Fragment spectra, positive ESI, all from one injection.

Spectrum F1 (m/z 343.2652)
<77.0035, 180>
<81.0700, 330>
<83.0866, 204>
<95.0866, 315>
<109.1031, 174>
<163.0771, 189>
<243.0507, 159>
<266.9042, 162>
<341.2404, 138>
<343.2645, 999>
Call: Fragments with one fitting formula: 81.0700 C6H9+. RT = 7.7 min

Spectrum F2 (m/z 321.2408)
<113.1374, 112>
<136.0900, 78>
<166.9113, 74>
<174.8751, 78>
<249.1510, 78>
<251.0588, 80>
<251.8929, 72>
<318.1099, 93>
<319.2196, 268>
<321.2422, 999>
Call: Tentative composition C20H33O3+. This scan alone may not settle the call. RT = 7.7 min

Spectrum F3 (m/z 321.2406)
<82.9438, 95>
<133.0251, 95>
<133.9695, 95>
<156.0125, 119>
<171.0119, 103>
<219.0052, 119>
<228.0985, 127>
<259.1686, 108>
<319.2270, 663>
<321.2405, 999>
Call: Tentative composition C20H33O3+. This scan alone may not settle the call. RT = 7.7 min

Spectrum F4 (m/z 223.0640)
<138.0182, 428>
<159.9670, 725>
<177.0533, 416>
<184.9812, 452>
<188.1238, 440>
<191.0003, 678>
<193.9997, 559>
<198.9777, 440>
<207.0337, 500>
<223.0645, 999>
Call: Reads as calcium adduct ion (CaC10H15O3+). This scan alone may not settle the call. Confidence 0.78. RT = 6.7 min

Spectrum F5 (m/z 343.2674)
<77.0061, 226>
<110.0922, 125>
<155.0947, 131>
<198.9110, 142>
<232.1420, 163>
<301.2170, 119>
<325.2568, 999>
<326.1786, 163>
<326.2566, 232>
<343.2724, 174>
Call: Mass differences fit H2O to 325.2568. RT = 6.4 min

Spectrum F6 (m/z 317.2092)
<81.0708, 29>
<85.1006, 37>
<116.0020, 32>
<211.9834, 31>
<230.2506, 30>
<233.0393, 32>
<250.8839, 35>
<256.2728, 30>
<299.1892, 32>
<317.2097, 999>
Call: The ion is C18H30NaO3+. This ion alone may not settle the call. RT = 7.5 min

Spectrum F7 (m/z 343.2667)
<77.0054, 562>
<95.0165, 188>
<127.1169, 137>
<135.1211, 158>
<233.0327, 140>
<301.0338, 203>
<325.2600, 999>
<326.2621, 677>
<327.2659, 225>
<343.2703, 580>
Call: No confident match or formula. RT = 6.5 min

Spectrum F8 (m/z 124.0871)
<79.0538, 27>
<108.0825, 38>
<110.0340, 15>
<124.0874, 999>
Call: Likely formula C6H9N3 ([M+H]+, ion C6H10N3+). RT = 7.8 min

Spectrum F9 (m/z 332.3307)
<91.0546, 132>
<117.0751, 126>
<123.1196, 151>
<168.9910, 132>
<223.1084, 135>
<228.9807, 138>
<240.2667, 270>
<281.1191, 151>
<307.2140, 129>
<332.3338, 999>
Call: Fragments with one fitting formula: 91.0546 C7H7+. Commonly read as 91.0546 (benzyl or tropylium), though other structures fit. RT = 8.0 min

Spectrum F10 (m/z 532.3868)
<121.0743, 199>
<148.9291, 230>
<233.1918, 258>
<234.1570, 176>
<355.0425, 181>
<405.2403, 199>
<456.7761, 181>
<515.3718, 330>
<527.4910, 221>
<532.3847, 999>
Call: Tentative composition C28H54NO8+. This scan alone may not settle the call. Much of the strong signal is not assigned to this ion. RT = 7.6 min

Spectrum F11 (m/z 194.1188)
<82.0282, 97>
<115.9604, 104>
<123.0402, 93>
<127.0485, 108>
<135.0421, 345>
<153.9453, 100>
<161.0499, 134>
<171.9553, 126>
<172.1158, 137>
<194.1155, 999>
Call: Fragments with one fitting formula: 82.0282 C4H4NO+. RT = 7.3 min

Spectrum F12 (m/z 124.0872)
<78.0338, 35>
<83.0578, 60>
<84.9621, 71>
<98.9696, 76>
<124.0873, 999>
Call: The ion is C6H10N3+. This scan alone may not settle the call. RT = 7.7 min

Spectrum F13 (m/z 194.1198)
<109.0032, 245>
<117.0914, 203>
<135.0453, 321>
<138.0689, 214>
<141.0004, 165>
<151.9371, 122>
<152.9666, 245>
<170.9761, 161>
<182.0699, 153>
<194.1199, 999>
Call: Mass differences fit C3H9N to 135.0453. Fragments with one fitting formula: 117.0914 C6H13O2+. RT = 7.1 min

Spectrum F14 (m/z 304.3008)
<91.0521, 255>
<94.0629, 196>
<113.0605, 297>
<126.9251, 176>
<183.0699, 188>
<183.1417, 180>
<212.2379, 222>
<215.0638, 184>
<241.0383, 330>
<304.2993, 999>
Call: Tentative composition C21H38N+. This scan alone may not settle the call. Much of the strong signal is not assigned to this ion. RT = 7.1 min

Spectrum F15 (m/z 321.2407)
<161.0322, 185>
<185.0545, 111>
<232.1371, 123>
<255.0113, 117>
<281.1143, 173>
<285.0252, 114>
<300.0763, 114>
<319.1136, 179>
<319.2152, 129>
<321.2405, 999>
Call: No annotation. RT = 6.3 min

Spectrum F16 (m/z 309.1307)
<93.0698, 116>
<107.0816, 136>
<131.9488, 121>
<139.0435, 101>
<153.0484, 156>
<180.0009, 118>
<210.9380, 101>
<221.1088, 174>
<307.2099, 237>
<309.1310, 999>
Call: Fragments with one fitting formula: 107.0816 C3H11N2O2+, 93.0698 C7H9+. RT = 6.8 min

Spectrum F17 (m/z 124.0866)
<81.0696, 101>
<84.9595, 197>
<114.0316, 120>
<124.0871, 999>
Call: The ion is C6H10N3+. This scan alone may not settle the call. RT = 7.2 min

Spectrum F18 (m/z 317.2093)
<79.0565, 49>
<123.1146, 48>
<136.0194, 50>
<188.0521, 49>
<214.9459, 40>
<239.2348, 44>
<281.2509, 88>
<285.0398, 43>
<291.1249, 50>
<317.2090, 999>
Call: The ion is C18H30NaO3+. This ion alone may not settle the call. RT = 7.5 min

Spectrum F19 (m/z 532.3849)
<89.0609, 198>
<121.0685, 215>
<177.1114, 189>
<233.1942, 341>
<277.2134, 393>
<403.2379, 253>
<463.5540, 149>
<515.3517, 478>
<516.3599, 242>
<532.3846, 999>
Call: Tentative composition C28H54NO8+. This scan alone may not settle the call. Much of the strong signal is not assigned to this ion. RT = 7.6 min

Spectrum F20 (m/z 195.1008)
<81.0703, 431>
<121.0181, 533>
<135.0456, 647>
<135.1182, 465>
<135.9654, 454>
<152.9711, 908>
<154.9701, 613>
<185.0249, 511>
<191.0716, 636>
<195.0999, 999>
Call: Tentative composition C11H15O3+. This scan alone may not settle the call. Much of the strong signal is not assigned to this ion. RT = 6.3 min

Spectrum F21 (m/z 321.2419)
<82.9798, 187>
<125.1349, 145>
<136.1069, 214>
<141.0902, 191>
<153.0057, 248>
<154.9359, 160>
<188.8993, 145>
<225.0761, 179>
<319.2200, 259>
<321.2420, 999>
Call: Tentative composition C20H33O3+. Much of the strong signal is not assigned to this ion. RT = 6.3 min

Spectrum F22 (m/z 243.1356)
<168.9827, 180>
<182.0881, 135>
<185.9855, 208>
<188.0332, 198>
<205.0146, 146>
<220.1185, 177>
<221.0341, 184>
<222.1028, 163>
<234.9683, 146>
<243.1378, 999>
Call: No confident match or formula. RT = 6.2 min

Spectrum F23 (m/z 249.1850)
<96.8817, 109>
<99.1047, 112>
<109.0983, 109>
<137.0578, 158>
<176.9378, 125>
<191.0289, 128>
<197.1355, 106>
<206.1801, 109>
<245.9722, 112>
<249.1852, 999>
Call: The ion is C16H25O2+. This scan alone may not settle the call. Much of the strong signal is not assigned to this ion. RT = 7.3 min

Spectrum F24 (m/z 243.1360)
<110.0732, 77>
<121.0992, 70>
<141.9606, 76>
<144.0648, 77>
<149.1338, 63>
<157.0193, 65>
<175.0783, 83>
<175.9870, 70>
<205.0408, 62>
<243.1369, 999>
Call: No confident match or formula. RT = 6.6 min

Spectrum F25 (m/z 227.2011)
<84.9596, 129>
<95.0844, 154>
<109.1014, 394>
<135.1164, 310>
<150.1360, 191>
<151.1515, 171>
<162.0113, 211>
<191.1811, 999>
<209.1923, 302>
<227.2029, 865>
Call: Fragments with one fitting formula: 109.1014 C8H13+. RT = 6.1 min

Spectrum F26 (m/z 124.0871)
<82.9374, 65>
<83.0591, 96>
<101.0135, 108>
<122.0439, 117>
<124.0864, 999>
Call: Tentative composition C6H10N3+. RT = 6.6 min

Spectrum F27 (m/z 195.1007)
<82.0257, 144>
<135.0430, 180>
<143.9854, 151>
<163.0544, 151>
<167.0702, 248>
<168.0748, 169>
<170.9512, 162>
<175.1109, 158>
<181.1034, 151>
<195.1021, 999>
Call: The ion is C11H15O3+. This scan alone may not settle the call. Much of the strong signal is not assigned to this ion. RT = 6.1 min

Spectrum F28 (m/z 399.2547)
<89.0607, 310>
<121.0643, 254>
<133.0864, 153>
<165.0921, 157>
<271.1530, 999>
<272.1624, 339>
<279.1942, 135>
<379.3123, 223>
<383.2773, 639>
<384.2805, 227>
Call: Tentative composition C25H35O4+. This scan alone may not settle the call. Much of the strong signal is not assigned to this ion. RT = 7.6 min

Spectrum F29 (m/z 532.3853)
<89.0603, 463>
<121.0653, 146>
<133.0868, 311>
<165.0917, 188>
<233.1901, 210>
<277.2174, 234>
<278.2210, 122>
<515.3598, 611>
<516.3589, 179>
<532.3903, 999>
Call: Formula candidates: C28H54NO8+ (score 0.75, explains 66%). If right, neutral C28H50O8, [M+NH4]+. Assuming C28H54NO8+: fragments: 515.3598 C28H51O8+, 277.2174 C18H29O2+, 233.1901 C16H25O+, 165.0917 C10H13O2+, 121.0653 C8H9O+. Mass differences fit NH3 to 515.3598. RT = 7.6 min

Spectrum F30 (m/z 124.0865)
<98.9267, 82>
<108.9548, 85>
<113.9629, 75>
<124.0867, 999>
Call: Tentative composition C6H10N3+. This scan alone may not settle the call. RT = 6.6 min

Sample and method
Instrument: maXis 4G
Study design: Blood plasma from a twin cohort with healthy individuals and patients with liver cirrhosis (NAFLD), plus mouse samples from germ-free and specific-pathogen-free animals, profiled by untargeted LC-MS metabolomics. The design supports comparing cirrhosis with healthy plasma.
Sample: run type: blank
Title: Nobel twin study blood plasma
Repository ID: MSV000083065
